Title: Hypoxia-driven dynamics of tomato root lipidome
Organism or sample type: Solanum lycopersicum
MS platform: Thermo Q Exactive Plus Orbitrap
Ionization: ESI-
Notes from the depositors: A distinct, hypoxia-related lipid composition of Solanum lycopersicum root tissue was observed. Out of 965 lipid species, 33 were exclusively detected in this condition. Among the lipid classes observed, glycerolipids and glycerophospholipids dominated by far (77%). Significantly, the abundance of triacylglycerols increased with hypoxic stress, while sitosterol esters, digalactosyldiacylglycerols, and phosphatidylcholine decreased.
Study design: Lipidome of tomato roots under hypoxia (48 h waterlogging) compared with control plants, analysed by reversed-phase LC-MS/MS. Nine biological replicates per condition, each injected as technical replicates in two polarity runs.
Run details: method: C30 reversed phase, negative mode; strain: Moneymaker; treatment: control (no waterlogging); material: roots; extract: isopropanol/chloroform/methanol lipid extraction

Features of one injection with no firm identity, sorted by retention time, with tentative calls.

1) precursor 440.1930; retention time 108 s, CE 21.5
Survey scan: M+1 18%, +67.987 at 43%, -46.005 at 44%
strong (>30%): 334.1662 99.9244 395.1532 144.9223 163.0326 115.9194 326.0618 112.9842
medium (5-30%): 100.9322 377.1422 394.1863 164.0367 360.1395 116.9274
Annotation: Ion formula C21H30NO9-; adduct and structure open. A better scan would help confirm this. Much of the strong signal is not assigned to this ion.

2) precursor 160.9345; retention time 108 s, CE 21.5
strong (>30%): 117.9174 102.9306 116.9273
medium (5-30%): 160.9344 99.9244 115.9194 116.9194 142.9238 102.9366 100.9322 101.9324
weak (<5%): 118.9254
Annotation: Reads as inorganic or metal-containing ion. Confidence 0.80. The spectrum may be mixed.

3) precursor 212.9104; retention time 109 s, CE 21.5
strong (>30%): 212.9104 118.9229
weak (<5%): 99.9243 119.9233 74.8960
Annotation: Reads as inorganic or metal-containing ion. Confidence 0.65.
